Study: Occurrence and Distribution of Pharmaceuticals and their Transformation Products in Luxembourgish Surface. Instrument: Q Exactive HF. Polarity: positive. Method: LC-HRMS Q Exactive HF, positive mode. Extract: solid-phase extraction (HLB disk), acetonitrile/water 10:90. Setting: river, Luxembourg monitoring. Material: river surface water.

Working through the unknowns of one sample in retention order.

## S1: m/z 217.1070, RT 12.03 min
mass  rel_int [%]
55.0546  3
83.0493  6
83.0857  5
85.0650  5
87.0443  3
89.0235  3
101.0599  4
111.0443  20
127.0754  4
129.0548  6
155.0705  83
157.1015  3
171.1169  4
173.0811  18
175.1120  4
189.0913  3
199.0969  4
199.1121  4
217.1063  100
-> [M+H]+ of C10H16O5; a weak lead is Lactone G (AA-DEG), O=C1CCCCC(=O)OCCOCCO1 or something close to it.
Chance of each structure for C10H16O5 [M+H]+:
- 0.46 Lactone G (AA-DEG), O=C1CCCCC(=O)OCCOCCO1
- 0.54 not listed

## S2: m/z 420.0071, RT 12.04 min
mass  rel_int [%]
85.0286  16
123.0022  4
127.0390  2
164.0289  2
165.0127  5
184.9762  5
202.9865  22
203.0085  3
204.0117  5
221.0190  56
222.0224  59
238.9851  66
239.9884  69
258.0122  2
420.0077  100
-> [M+Na]+ of C12H19Cl3O8; probably Sucralose, OCC1OC(OC2(CCl)OC(CCl)C(O)C2O)C(O)C(O)C1Cl or a near isomer. The selected precursor is its M+1 isotope peak.

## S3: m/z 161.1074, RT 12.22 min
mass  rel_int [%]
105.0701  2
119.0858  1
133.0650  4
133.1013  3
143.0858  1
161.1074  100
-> C10H13N2+; most likely C10H12N2 as [M+H]+. No structure assigned.

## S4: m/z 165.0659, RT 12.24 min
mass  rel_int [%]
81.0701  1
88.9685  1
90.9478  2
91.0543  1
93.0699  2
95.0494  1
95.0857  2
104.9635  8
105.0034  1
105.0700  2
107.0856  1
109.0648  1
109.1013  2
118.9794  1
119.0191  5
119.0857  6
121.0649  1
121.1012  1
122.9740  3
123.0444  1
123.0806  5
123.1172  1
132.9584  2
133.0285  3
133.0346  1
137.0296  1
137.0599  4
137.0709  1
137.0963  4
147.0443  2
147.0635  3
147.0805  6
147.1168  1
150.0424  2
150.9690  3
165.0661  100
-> Mass differences fit CO to 137.0709. Fragments with one fitting formula: 123.0444 C7H7O2+, 121.0649 C8H9O+, 95.0494 C6H7O+, 93.0699 C7H9+, 91.0543 C7H7+, 81.0701 C6H9+. Formula: undetermined. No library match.

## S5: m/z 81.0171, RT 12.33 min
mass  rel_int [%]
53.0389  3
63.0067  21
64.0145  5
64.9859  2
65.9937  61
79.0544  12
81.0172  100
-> Mass differences fit H2O to 63.0067. Formula: undetermined. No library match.

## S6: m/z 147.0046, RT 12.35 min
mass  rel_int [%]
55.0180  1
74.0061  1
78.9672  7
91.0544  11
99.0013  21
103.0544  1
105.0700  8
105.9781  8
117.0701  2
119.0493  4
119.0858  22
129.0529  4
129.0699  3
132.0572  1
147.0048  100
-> Mass differences fit CH4S to 99.0013. Ion formula C4H7N2S2+; adduct and structure open.

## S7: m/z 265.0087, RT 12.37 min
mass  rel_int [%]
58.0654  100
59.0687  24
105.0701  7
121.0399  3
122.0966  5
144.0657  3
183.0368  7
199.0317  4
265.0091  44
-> Fragments with one fitting formula: 58.0654 C3H8N+. Formula: undetermined. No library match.

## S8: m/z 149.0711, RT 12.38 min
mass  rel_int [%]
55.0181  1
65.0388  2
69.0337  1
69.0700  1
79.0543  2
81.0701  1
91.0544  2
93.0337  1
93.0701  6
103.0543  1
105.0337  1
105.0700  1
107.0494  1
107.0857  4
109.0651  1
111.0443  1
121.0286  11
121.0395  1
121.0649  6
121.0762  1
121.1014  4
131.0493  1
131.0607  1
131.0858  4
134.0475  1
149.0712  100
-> Mass differences fit C2H4 to 121.0395. Ion formula C8H9N2O+; adduct and structure open.

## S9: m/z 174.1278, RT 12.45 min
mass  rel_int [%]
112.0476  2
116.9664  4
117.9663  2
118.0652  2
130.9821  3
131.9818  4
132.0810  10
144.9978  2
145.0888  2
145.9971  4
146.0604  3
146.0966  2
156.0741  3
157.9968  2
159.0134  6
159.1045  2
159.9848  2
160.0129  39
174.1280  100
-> Mass differences fit C3H6 to 132.0810. Ion formula C12H16N+; adduct and structure open. This scan alone may not settle the call.

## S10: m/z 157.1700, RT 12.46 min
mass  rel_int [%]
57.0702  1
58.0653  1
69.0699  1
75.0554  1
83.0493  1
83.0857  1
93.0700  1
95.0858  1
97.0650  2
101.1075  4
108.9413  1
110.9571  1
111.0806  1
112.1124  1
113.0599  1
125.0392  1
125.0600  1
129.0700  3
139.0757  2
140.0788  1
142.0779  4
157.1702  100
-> Mass differences fit C2H7N to 112.1124, C4H8 to 101.1075. Fragments with one fitting formula: 112.1124 C7H14N+, 101.1075 C5H13N2+, 83.0857 C6H11+, 69.0699 C5H9+, 58.0653 C3H8N+, 57.0702 C4H9+. Formula: undetermined. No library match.

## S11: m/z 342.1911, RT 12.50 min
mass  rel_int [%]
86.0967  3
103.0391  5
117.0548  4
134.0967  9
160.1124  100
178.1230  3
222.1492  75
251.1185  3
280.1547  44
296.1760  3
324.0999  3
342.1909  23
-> Ion formula probably C17H28NO6+.

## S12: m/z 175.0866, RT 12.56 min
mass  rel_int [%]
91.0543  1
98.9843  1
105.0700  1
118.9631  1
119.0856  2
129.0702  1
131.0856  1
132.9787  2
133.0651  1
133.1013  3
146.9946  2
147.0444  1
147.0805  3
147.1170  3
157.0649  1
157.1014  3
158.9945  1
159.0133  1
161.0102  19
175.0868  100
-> Ion formula probably C10H11N2O+. The call may need more than this one scan.

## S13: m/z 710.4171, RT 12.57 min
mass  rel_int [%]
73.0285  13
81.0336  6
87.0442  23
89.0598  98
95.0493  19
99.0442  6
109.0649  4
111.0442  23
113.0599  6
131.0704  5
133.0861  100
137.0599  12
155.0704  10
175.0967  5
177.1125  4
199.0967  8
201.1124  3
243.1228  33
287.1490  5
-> Fragments with one fitting formula: 133.0861 C6H13O3+, 113.0599 C6H9O2+, 111.0442 C6H7O2+, 99.0442 C5H7O2+, 95.0493 C6H7O+, 89.0598 C4H9O2+, 87.0442 C4H7O2+, 73.0285 C3H5O2+. Often a marker: 133.0861 (polyethylene glycol unit), 89.0598 (polyethylene glycol unit); isomers are possible. Formula candidates: C30H64NO17+, score 0.25. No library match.

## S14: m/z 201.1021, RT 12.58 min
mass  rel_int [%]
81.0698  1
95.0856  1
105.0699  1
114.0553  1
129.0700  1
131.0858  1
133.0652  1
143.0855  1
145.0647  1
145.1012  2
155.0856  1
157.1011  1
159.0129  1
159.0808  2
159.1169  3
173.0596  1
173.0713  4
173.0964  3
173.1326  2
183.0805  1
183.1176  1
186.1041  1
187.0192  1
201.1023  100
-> Mass differences fit C2H4 to 173.0713. C12H13N2O+; most likely C12H12N2O as [M+H]+. No structure assigned.

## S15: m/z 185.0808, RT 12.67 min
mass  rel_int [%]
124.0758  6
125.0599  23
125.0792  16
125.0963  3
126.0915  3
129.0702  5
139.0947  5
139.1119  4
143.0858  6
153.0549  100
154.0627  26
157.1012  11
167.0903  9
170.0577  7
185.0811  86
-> Mass differences fit CH4O to 153.0549, C2H4O2 to 125.0599. [M+H]+ of C9H12O4; probably 3,4,5-Trimethoxyphenol, COc1cc(O)cc(OC)c1OC or a near isomer.
Chance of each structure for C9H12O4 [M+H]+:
- 0.33 3,4,5-Trimethoxyphenol, COc1cc(O)cc(OC)c1OC
- 0.15 2,4,5-trimethoxyphenol, COc1cc(OC)c(OC)cc1O
- 0.04 2,3,5-trimethoxyphenol, COc1cc(O)c(OC)c(OC)c1
- 0.04 2,4,6-Trimethoxyphenol, COc1cc(OC)c(O)c(OC)c1
- 0.44 not listed

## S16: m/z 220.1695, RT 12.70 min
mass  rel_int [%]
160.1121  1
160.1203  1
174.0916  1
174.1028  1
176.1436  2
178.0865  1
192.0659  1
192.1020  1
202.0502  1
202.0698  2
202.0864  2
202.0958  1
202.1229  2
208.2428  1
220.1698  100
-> Fragments with one fitting formula: 160.1121 C11H14N+. Formula: undetermined. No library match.
